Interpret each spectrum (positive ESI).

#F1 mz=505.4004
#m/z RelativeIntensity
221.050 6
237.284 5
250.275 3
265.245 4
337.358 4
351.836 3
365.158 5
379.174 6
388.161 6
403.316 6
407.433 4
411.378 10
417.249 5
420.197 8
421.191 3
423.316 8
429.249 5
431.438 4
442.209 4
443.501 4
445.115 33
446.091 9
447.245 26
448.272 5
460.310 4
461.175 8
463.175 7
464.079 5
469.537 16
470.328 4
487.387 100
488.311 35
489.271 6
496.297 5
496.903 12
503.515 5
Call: Best ion formula, uncertain: C30H53N2O4+. Retention time: 5125 s.

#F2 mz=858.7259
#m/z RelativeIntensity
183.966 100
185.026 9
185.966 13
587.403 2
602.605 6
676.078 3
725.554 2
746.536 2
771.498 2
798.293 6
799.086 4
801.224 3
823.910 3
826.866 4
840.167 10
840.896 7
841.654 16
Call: Best ion formula, uncertain: C50H101NO7P+. This ion alone may not settle the call. Retention time: 4952 s.

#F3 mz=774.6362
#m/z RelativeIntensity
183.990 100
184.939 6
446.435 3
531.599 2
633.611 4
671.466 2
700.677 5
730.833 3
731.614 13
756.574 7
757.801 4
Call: Best ion formula, uncertain: C44H89NO7P+. Some main peaks are unassigned, so the spectrum may be mixed. Retention time: 4871 s.

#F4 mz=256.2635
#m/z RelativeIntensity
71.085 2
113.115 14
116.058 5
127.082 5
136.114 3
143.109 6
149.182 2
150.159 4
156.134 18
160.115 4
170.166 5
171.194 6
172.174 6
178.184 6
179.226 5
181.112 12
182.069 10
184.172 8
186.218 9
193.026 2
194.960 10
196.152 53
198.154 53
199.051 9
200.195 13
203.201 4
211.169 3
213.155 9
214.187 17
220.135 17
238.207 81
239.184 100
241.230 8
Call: Best ion formula, uncertain: C16H34NO+. Some main peaks are unassigned, so the spectrum may be mixed. Retention time: 5107 s.

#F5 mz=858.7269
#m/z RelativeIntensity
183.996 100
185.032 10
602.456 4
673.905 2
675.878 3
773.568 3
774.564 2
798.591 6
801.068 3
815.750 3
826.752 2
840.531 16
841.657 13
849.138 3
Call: Best ion formula, uncertain: C50H101NO7P+. This ion alone may not settle the call. Retention time: 5079 s.

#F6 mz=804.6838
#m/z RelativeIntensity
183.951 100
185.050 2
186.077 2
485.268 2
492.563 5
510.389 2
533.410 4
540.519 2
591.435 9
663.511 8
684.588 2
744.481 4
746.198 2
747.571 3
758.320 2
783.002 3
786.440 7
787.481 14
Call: Best ion formula, uncertain: C46H95NO7P+. A better scan would help confirm this. Some main peaks are unassigned, so the spectrum may be mixed. Retention time: 4782 s.

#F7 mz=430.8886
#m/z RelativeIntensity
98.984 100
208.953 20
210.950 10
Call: Reads as inorganic or metal-containing ion. (p = 0.80). Retention time: 4670 s.

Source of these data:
Source: Homo sapiens
Mass spectrometer: LTQ Orbitrap Velos
Preparation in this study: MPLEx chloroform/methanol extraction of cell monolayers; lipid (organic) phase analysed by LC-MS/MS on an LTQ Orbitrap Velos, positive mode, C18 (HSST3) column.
Run details: strain: Calu-3; method: lipidomics LC-MS/MS, positive mode, C18 column, LTQ Orbitrap Velos; material: cultured lung cells, lipid extract; time: 36 h; extract: MPLEx chloroform/methanol, organic phase (lipids); treatment: pandemic H1N1 influenza virus (Cal04)
Title: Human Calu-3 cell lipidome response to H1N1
Keywords: omics, lipidomics, H7N9
Repository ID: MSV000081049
